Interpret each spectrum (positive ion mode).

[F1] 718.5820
peakList = [(60.0451,14,"C2H6NO+"),(83.0860,5,"C6H11+"),(95.0858,6,"C7H11+"),(97.1017,4,"C7H13+"),(184.0732,28,"C9H12O4+•"),(254.2477,10,"C16H32NO+"),(266.2836,22,"C18H36N+"),(272.2568,4),(284.2943,39,"C18H38NO+"),(302.3052,5,"C18H40NO2+"),(326.3052,6,"C20H40NO2+"),(520.5081,27,"C34H66NO2+"),(538.5186,100,"C34H68NO3+")]
A weak lead: HexCer 34:0;O3, C40H79NO9, [M+H]+. Estimated probability 0.57. Retention time: 814 s.

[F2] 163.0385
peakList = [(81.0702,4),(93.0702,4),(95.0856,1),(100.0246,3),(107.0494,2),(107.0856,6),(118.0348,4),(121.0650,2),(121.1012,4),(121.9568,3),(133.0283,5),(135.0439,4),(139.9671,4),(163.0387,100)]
Likely formula C9H6O3 ([M+H]+, ion C9H7O3+). Retention time: 814 s.

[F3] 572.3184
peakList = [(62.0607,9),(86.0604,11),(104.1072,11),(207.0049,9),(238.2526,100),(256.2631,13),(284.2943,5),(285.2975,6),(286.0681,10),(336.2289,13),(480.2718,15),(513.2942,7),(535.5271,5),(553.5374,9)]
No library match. Candidate ion formulas, none certain: C30H47NNaO8+, score 0.11. Low-mass fragments fit 104.1072 C5H14NO+, 86.0604 C4H8NO+. Retention time: 815 s.

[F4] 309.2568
peakList = [(81.0703,6,"C6H9+"),(95.0859,5,"C7H11+"),(107.0857,6,"C8H11+"),(109.1013,5,"C8H13+"),(145.1010,36,"C11H13+"),(147.1166,7,"C11H15+"),(149.1322,16,"C11H17+"),(161.1323,6,"C12H17+"),(199.1478,8,"C15H19+"),(201.1635,9,"C15H21+"),(213.1634,5,"C16H21+ (loss of C7H12)"),(215.1792,12,"C16H23+ (loss of C7H10)"),(227.1790,7,"C17H23+ (loss of C6H10)"),(309.2573,100,"C23H33+ precursor")]
Ion formula probably C23H33+. The call may need more than this one scan. Estimated probability 0.65. Retention time: 816 s.

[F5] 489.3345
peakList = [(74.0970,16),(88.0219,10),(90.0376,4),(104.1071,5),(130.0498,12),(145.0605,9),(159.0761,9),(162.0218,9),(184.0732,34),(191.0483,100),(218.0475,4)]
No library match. Candidate ion formulas, none certain: C25H49N2O5S+, score 0.61. If C25H49N2O5S+: peaks explained: 162.0218 C5H8NO3S+, 159.0761 C6H11N2O3+, 145.0605 C5H9N2O3+, 130.0498 C5H8NO3+, 104.1071 C5H14NO+, 90.0376 C3H8NS+, 88.0219 C3H6NS+, 74.0970 C4H12N+. Retention time: 817 s.

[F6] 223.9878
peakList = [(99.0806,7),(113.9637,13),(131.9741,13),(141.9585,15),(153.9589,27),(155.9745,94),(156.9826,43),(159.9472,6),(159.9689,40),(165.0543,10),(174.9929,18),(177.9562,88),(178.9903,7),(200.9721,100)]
Likely inorganic or metal-containing ion. Estimated probability 0.80. Retention time: 818 s.

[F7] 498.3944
peakList = [(88.0397,40,"C3H6NO2+"),(95.0858,66,"C7H11+"),(109.1014,46,"C8H13+"),(149.1324,50,"C11H17+"),(161.1321,50,"C12H17+"),(175.1479,69,"C13H19+"),(189.1636,65,"C14H21+"),(201.1636,46,"C15H21+"),(205.1585,100,"C14H21O+"),(207.1741,45,"C14H23O+"),(215.1791,53,"C16H23+"),(233.1897,59,"C16H25O+"),(313.2740,88,"C19H37O3+"),(421.3454,40,"C30H45O+ (loss of C2H7NO2)")]
Likely formula C32H51NO3 ([M+H]+, ion C32H52NO3+). Estimated probability 0.82. Retention time: 818 s.

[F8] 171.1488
peakList = [(55.0549,7,"C4H7+"),(69.0704,6,"C5H9+"),(72.0449,20,"C3H6NO+ (loss of C6H13N)"),(83.0860,9,"C6H11+ (loss of C3H8N2O)"),(89.0713,47,"C3H9N2O+ (loss of C6H10)"),(97.1015,7,"C7H13+ (loss of C2H6N2O)"),(100.1123,12,"C6H14N+ (loss of C3H5NO)"),(109.1013,11,"C8H13+ (loss of CH6N2O)"),(125.0958,4,"C8H13O+ (loss of CH6N2)"),(130.0497,8),(130.0860,4),(130.1225,7,"C7H16NO+ (loss of C2H3N)"),(148.9768,21),(171.1490,100,"C9H19N2O+ precursor")]
Likely formula C9H18N2O ([M+H]+, ion C9H19N2O+). Estimated probability 0.82. Retention time: 818 s.

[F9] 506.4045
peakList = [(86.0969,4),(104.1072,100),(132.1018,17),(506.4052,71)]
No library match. Candidate ion formulas, none certain: C27H56NO7+, score 0.65. Low-mass fragments fit 132.1018 C6H14NO2+, 104.1072 C5H14NO+. Retention time: 818 s.

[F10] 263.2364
peakList = [(67.0548,36,"C5H7+"),(81.0703,69,"C6H9+"),(95.0858,83,"C7H11+"),(107.0857,20,"C8H11+"),(109.1013,59,"C8H13+"),(121.1012,26,"C9H13+"),(123.1168,31,"C9H15+"),(133.1011,25,"C10H13+"),(135.1166,24,"C10H15+"),(147.1169,25,"C11H15+"),(149.1323,24,"C11H17+"),(175.1480,18,"C13H19+ (loss of C5H12O)"),(245.2261,71,"C18H29+ (loss of H2O)"),(263.2360,100,"C18H31O+ precursor")]
The ion is C18H31O+. Class: Fatty Acyls. Estimated probability 1.00. Retention time: 819 s.

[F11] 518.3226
peakList = [(62.0607,4,"C2H8NO+"),(86.0968,17,"C5H12N+"),(102.0915,35,"C5H12NO+"),(104.1072,100,"C5H14NO+"),(146.9816,11),(184.0731,91,"C5H15NO4P+"),(262.2528,9,"C18H32N+"),(313.2730,6,"C19H37O3+"),(459.2461,28)]
Likely formula C26H48NO7P ([M+H]+, ion C26H49NO7P+). Class: Glycerophospholipids. Estimated probability 0.86. Retention time: 819 s.

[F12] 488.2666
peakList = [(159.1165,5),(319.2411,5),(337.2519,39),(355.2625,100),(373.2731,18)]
Likely formula C24H38O7S ([M+NH4]+, ion C24H42NO7S+). Some main peaks are unassigned, so the spectrum may be mixed. Retention time: 820 s.

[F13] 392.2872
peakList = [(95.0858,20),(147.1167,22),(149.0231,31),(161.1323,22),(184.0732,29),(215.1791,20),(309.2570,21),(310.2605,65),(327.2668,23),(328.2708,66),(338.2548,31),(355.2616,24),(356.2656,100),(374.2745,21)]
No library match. Formula: undetermined. Low-mass fragments fit 161.1323 C12H17+, 147.1167 C11H15+, 95.0858 C7H11+. Retention time: 821 s.

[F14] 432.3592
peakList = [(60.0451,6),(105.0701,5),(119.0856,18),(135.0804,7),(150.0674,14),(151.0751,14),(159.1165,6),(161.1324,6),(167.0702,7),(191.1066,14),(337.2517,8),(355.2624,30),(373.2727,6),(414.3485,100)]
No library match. Candidate ion formulas, none certain: C24H51NO3P+, score 0.15. Precursor loses H2O to 414.3485. Low-mass fragments fit 167.0702 C9H11O3+, 161.1324 C12H17+, 159.1165 C12H15+, 135.0804 C9H11O+, 119.0856 C9H11+. Retention time: 821 s.

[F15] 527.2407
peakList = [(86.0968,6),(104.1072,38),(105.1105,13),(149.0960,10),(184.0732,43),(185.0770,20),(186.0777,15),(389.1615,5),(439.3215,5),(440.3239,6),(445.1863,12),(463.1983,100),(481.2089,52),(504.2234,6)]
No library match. Formula: undetermined. Low-mass fragments fit 149.0960 C10H13O+, 104.1072 C5H14NO+, 86.0968 C5H12N+. Retention time: 822 s.

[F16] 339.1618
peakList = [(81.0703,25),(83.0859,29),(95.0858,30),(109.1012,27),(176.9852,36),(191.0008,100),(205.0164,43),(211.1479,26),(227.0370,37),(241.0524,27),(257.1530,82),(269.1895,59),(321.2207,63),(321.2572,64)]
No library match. Formula: undetermined. Low-mass fragments fit 109.1012 C8H13+, 95.0858 C7H11+, 83.0859 C6H11+, 81.0703 C6H9+. Retention time: 822 s.

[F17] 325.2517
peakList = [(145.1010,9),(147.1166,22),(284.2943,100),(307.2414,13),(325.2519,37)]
Ion formula probably C23H33O+. Some main peaks are unassigned, so the spectrum may be mixed. Retention time: 822 s.

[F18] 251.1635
peakList = [(57.0706,45,"C4H9+"),(139.0388,9,"C7H7O3+"),(195.1014,100,"C11H15O3+ (loss of C4H8)"),(251.1637,91,"C15H23O3+ precursor")]
[M+H]+ of C15H22O3, probably 3,5-Di-Tert-Butyl-4-Hydroxybenzoic Acid, CC(C)(C)c1cc(C(=O)O)cc(C(C)(C)C)c1O. Class: Benzene and substituted derivatives. Estimated probability 0.71. Retention time: 823 s.
Chance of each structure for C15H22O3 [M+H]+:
  3,5-Di-Tert-Butyl-4-Hydroxybenzoic Acid, CC(C)(C)c1cc(C(=O)O)cc(C(C)(C)C)c1O (0.71)
  none of these (0.29)

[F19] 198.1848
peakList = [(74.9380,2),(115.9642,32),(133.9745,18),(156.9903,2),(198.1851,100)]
Ion formula probably C12H24NO+. The call may need more than this one scan. Retention time: 823 s.

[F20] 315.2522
peakList = [(62.0607,70),(67.0548,31,"C5H7+"),(69.0704,31,"C5H9+"),(81.0703,68,"C6H9+"),(95.0858,70,"C7H11+"),(97.1015,31,"C7H13+"),(109.1014,49,"C8H13+"),(121.1013,32,"C9H13+"),(123.1169,33,"C9H15+"),(135.1167,30,"C10H15+"),(139.1116,27,"C9H15O+"),(279.2317,42,"C18H31O2+ (loss of 2 H2O)"),(296.3307,100),(297.3340,54)]
The ion is C18H35O4+. Estimated probability 1.00. Retention time: 823 s.

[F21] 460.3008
peakList = [(60.0451,100,"C2H6NO+"),(81.0703,19,"C6H9+"),(95.0857,23,"C7H11+"),(106.0501,47,"C3H8NO3+"),(119.0855,54,"C9H11+"),(145.0606,20,"C5H9N2O3+"),(157.0607,50,"C6H9N2O3+"),(165.0909,58,"C10H13O2+"),(175.0711,48,"C6H11N2O4+"),(193.0818,49,"C6H13N2O5+"),(211.2055,24,"C14H27O+"),(214.0821,20,"C8H12N3O4+"),(232.0925,89,"C8H14N3O5+"),(268.2269,24,"C16H30NO2+")]
Tentatively CCCCCCCCCCCCCC(=O)NCC(=O)NC(CO)C(=O)NC(CO)C(=O)O or a related isomer (C22H41N3O7, [M+H]+). Estimated probability 0.59. Retention time: 824 s.
Chance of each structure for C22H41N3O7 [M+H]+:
  CCCCCCCCCCCCCC(=O)NCC(=O)NC(CO)C(=O)NC(CO)C(=O)O (0.59)
  none of these (0.41)

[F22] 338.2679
peakList = [(62.0607,100,"C2H8NO+"),(71.0861,23,"C5H11+"),(81.0703,7,"C6H9+"),(95.0858,8,"C7H11+"),(99.0807,29,"C6H11O+"),(135.1166,6,"C10H15+"),(161.1324,8,"C12H17+"),(179.1428,15,"C12H19O+"),(189.0055,6),(191.0005,9),(222.1848,23,"C14H24NO+"),(240.1953,25,"C14H26NO2+ (loss of C6H10O)"),(320.2578,98,"C20H34NO2+ (loss of H2O)"),(338.2664,11,"C20H36NO3+ precursor")]
Probably NAE 18:3;O, C20H35NO3, as [M+H]+. Estimated probability 0.81. Retention time: 824 s.

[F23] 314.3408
peakList = [(57.0701,6,"C4H9+"),(62.0601,16,"C2H8NO+"),(69.0704,5,"C5H9+"),(71.0860,6,"C5H11+"),(83.0860,7,"C6H11+"),(97.1014,7,"C7H13+"),(296.3306,100,"C20H42N+ (loss of H2O)"),(297.3347,5),(314.3411,86,"C20H44NO+ precursor")]
A weak lead: SPB 20:0;O, C20H43NO, [M+H]+. Estimated probability 0.64. Retention time: 824 s.

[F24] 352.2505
peakList = [(67.0548,12,"C5H7+"),(70.0657,19,"C4H8N+"),(81.0703,30,"C6H9+"),(83.0860,11,"C6H11+"),(95.0858,32,"C7H11+"),(109.1013,23,"C8H13+"),(123.1170,13,"C9H15+"),(124.0063,72,"C2H6NO3S+"),(252.2686,19,"C17H34N+ (loss of H4O4S)"),(310.2350,24),(310.2741,15),(311.2376,37),(334.2404,100,"C17H36NO3S+ (loss of H2O)"),(352.2475,15,"C17H38NO4S+ precursor")]
Likely formula C17H37NO4S ([M+H]+, ion C17H38NO4S+). Class: Organic sulfonic acids and derivatives. Estimated probability 0.89. Retention time: 825 s.
Chance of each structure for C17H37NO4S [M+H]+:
  Capnine, CC(C)CCCCCCCCCCCC(O)C(N)CS(=O)(=O)O (0.30)
  CCCCCCCCCCCCCCC(O)C(N)CS(=O)(=O)O (in silico) (0.08)
  none of these (0.62)

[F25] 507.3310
peakList = [(81.0702,6,"C6H9+"),(105.0700,5,"C8H9+"),(109.1013,6,"C8H13+"),(135.1167,5,"C10H15+"),(145.1010,5,"C11H13+"),(147.1165,8,"C11H15+"),(159.1165,23,"C12H15+"),(161.1321,12,"C12H17+"),(173.1323,7,"C13H17+"),(213.1631,5,"C16H21+"),(319.2405,5),(337.2519,17),(355.2624,100,"C24H35O2+"),(373.2728,15,"C24H37O3+")]
Ion formula probably C29H47O7+. The call may need more than this one scan. Estimated probability 0.55. Retention time: 826 s.

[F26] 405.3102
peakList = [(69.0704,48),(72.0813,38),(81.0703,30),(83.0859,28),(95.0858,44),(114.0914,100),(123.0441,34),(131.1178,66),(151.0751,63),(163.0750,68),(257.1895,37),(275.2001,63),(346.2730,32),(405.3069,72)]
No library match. Candidate ion formulas, none certain: C24H41N2O3+, score 0.66. If right, neutral C24H40N2O3, [M+H]+. If C24H41N2O3+: fragments: 346.2730 C22H36NO2+, 275.2001 C18H27O2+, 257.1895 C18H25O+, 163.0750 C10H11O2+, 151.0751 C9H11O2+, 131.1178 C6H15N2O+, 123.0441 C7H7O2+, 114.0914 C6H12NO+, 95.0858 C7H11+, 83.0859 C6H11+, 81.0703 C6H9+, 72.0813 C4H10N+, 69.0704 C5H9+. Retention time: 826 s.

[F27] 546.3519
peakList = [(86.0968,19,"C5H12N+"),(104.1072,100,"C5H14NO+"),(146.9815,27,"C2H5NaO4P+"),(341.3045,13,"C21H41O3+"),(487.2788,92,"C23H45NaO7P+ (loss of C3H9N)")]
Likely formula C26H54NO7P ([M+Na]+, ion C26H54NNaO7P+). Class: Glycerophospholipids. Estimated probability 0.97. Retention time: 827 s.

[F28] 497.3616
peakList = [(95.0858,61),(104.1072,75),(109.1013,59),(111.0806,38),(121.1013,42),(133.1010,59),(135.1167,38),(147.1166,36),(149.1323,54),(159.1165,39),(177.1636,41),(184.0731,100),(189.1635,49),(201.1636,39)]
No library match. Formula: undetermined. Low-mass fragments fit 159.1165 C12H15+, 149.1323 C11H17+, 147.1166 C11H15+, 135.1167 C10H15+, 133.1010 C10H13+, 121.1013 C9H13+, 111.0806 C7H11O+, 109.1013 C8H13+, 104.1072 C5H14NO+, 95.0858 C7H11+. Retention time: 827 s.

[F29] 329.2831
peakList = [(81.0703,55,"C6H9+"),(83.0860,38,"C6H11+"),(95.0858,57,"C7H11+"),(107.0856,40,"C8H11+"),(109.1012,46,"C8H13+"),(111.0805,52,"C7H11O+"),(113.0598,80),(121.1013,42,"C9H13+"),(135.1167,55,"C10H15+"),(147.1168,33,"C11H15+"),(149.1322,46,"C11H17+"),(201.1632,33,"C15H21+"),(215.1790,34,"C16H23+"),(329.2832,100,"C23H37O+ precursor")]
Ion formula probably C23H37O+. Estimated probability 0.69. Retention time: 828 s.

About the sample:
Organism or sample type: Mus musculus
Treatment: high-fat diet
Title: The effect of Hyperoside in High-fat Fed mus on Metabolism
